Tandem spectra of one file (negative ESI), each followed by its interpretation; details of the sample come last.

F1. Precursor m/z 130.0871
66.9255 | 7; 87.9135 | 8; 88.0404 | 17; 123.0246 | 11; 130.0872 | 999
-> Best ion formula, uncertain: C6H12NO2-. Energy setting: 27.5.

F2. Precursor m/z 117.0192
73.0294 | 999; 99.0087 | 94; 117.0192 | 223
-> [M-H]- of C4H6O4, probably Succinic acid, O=C(O)CCC(=O)O. (p = 0.72). Energy setting: 27.5.
Candidates for C4H6O4 [M-H]-, with the chance of each: Succinic acid, O=C(O)CCC(=O)O 0.72; something else 0.28
Peak assignments: 73.0294 = C3H5O2- loss of CO2; 99.0087 = C4H3O3- loss of H2O; 117.0192 = C4H5O4- (precursor)

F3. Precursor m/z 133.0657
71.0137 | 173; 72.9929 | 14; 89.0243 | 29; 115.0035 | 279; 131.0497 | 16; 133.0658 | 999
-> C9H9O-; most likely C9H10O as [M-H]-. No structure assigned. Energy setting: 27.5.

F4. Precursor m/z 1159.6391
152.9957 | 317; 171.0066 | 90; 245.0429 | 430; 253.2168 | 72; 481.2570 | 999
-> Best ion formula, uncertain: C55H100O23P-. (p = 0.63). Energy setting: 27.5.
Peak assignments: 152.9957 = C3H6O5P-; 171.0066 = C3H8O6P-; 245.0429 = C6H14O8P-; 481.2570 = C22H42O9P-

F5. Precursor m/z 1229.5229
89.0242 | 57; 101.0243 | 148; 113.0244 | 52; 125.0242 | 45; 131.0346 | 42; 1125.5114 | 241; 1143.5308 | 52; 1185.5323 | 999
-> Neutral losses: CO2 to 1185.5323. By mass alone: 113.0244 C5H5O3-, 101.0243 C4H5O3-, 89.0242 C3H5O3-. Energy setting: 27.5.

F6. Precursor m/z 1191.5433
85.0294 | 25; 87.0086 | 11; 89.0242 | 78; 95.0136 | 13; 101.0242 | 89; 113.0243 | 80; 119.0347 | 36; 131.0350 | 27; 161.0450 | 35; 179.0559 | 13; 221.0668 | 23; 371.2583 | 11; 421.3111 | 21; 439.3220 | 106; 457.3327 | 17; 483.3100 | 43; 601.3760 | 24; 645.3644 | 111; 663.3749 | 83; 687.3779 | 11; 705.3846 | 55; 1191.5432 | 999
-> Best ion formula, uncertain: C56H87O27-. (p = 0.84). Energy setting: 27.5.
Peak assignments: 85.0294 = C4H5O2-; 87.0086 = C3H3O3-; 89.0242 = C3H5O3-; 95.0136 = C5H3O2-; 101.0242 = C4H5O3-; 113.0243 = C5H5O3-; 119.0347 = C4H7O4-; 131.0350 = C5H7O4-; 161.0450 = C6H9O5-; 179.0559 = C6H11O6-; 221.0668 = C8H13O7-; 421.3111 = C29H41O2-; 439.3220 = C29H43O3-; 457.3327 = C29H45O4-; 687.3779 = C38H55O11-; 705.3846 = C38H57O12-; 1191.5432 = C56H87O27- (precursor)

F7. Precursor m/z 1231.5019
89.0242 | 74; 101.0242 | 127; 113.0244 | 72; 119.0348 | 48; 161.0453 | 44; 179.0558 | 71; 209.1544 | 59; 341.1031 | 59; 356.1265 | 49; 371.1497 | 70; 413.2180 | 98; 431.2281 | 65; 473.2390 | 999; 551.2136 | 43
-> By mass alone: 113.0244 C5H5O3-, 101.0242 C4H5O3-, 89.0242 C3H5O3-. Energy setting: 27.5.

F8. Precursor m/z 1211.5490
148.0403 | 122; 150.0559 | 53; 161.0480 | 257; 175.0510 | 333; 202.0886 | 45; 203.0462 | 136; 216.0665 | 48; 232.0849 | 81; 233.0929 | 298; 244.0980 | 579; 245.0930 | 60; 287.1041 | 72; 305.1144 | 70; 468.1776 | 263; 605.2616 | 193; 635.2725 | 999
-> By mass alone: 150.0559 C8H8NO2-, 148.0403 C8H6NO2-. Energy setting: 27.5.

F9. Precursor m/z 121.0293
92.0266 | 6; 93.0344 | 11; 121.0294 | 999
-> C7H5O2-; most likely C7H6O2 as [M-H]-. No structure assigned. Likely class: Organooxygen compounds. (p = 1.00). Energy setting: 27.5.
Candidates for C7H6O2 [M-H]-, with the chance of each: 4-hydroxybenzaldehyde, O=Cc1ccc(O)cc1 0.30; 3-Hydroxybenzaldehyde, O=Cc1cccc(O)c1 0.21; 3-(hydroxymethylidene)cyclopenta-1,4-diene-1-carbaldehyde, O=CC1=CC(=CO)C=C1 0.18; something else 0.31
Peak assignments: 92.0266 = C6H4O-•; 93.0344 = C6H5O- loss of CO; 121.0294 = C7H5O2- (precursor)

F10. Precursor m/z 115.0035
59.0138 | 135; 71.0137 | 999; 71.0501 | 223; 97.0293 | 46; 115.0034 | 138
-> [M-H]- of C4H4O4, probably Fumaric acid, O=C(O)C=CC(=O)O. (p = 0.81). Energy setting: 27.5.
Candidates for C4H4O4 [M-H]-, with the chance of each: Fumaric acid, O=C(O)C=CC(=O)O 0.81; something else 0.19
Peak assignments: 59.0138 = C2H3O2- acetate or sugar cross-ring ion; 71.0137 = C3H3O2- loss of CO2; 115.0034 = C4H3O4- (precursor)

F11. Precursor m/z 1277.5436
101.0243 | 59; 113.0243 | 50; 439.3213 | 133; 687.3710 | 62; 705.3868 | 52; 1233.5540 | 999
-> Neutral losses: CO2 to 1233.5540. By mass alone: 101.0243 C4H5O3-. Energy setting: 27.5.

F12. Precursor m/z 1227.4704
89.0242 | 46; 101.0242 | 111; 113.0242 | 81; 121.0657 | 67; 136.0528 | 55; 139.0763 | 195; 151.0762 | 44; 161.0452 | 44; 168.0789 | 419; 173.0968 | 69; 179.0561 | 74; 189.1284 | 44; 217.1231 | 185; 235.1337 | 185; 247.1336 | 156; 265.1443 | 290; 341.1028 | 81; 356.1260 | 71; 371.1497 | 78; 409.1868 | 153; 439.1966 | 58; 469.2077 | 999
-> By mass alone: 121.0657 C8H9O-, 113.0242 C5H5O3-, 101.0242 C4H5O3-. Energy setting: 27.5.

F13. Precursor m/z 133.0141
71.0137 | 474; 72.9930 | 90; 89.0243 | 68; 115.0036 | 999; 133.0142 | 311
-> [M-H]- of C4H6O5, probably Malic acid, O=C(O)CC(O)C(=O)O. Likely class: Hydroxy acids and derivatives. (p = 0.83). Energy setting: 27.5.
Candidates for C4H6O5 [M-H]-, with the chance of each: Malic acid, O=C(O)CC(O)C(=O)O 0.83; 2,3-dihydroxy-4-oxobutanoic acid, O=CC(O)C(O)C(=O)O 0.03; something else 0.14
Peak assignments: 71.0137 = C3H3O2- loss of CH2O3; 72.9930 = C2HO3- loss of C2H4O2; 89.0243 = C3H5O3- loss of CO2; 115.0036 = C4H3O4- loss of H2O; 133.0142 = C4H5O5- (precursor)

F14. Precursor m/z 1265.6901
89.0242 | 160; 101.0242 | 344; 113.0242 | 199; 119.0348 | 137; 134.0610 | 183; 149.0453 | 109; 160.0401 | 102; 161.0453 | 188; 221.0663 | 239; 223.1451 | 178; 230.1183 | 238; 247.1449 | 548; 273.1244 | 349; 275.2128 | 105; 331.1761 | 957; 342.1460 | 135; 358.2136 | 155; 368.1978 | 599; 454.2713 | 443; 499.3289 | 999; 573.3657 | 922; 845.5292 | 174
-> By mass alone: 113.0242 C5H5O3-, 101.0242 C4H5O3-, 89.0242 C3H5O3-. Energy setting: 27.5.

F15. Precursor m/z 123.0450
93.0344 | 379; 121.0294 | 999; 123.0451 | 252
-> C7H7O2-; most likely C7H8O2 as [M-H]-. No structure assigned. Energy setting: 27.5.

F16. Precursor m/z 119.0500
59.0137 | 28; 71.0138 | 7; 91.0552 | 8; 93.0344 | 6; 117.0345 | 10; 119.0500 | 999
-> C8H7O-; most likely C8H8O as [M-H]-. No structure assigned. Energy setting: 27.5.

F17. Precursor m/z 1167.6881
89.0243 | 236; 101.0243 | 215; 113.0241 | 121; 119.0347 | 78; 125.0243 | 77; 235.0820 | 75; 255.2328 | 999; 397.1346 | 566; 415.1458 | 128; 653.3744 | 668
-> By mass alone: 125.0243 C6H5O3-, 113.0241 C5H5O3-, 101.0243 C4H5O3-, 89.0243 C3H5O3-. Energy setting: 27.5.

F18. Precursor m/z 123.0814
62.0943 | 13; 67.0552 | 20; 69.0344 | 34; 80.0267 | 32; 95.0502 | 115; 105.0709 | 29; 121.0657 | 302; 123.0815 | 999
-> C8H11O-; most likely C8H12O as [M-H]-. No structure assigned. Energy setting: 27.5.

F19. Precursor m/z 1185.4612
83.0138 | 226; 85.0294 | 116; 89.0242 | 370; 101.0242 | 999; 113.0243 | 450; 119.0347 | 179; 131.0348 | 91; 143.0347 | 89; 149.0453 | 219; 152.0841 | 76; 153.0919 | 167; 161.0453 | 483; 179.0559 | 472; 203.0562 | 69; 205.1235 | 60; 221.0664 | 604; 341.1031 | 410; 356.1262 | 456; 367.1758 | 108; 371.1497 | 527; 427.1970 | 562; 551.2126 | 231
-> By mass alone: 113.0243 C5H5O3-, 101.0242 C4H5O3-, 89.0242 C3H5O3-, 85.0294 C4H5O2-, 83.0138 C4H3O2-. Energy setting: 27.5.

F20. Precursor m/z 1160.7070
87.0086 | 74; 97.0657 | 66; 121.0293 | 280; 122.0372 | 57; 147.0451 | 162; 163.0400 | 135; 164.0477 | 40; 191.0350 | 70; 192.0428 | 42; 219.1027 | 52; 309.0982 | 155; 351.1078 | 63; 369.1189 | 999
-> By mass alone: 121.0293 C7H5O2-, 97.0657 C6H9O-, 87.0086 C3H3O3-. Energy setting: 27.5.

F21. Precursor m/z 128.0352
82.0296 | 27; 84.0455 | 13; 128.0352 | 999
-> The ion is C5H6NO3-. (p = 1.00). Energy setting: 27.5.
Peak assignments: 82.0296 = C4H4NO- loss of CH2O2; 84.0455 = C4H6NO- loss of CO2; 128.0352 = C5H6NO3- (precursor)

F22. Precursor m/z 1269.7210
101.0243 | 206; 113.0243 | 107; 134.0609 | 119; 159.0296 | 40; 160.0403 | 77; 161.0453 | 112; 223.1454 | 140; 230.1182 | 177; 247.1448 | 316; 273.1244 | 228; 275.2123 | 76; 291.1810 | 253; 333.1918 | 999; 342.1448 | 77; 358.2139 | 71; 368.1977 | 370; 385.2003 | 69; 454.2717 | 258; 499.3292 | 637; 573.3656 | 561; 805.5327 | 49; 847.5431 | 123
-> By mass alone: 113.0243 C5H5O3-, 101.0243 C4H5O3-. Energy setting: 27.5.

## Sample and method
Study organism: Selaginella moellendorffii
MS platform: Q Exactive
Title: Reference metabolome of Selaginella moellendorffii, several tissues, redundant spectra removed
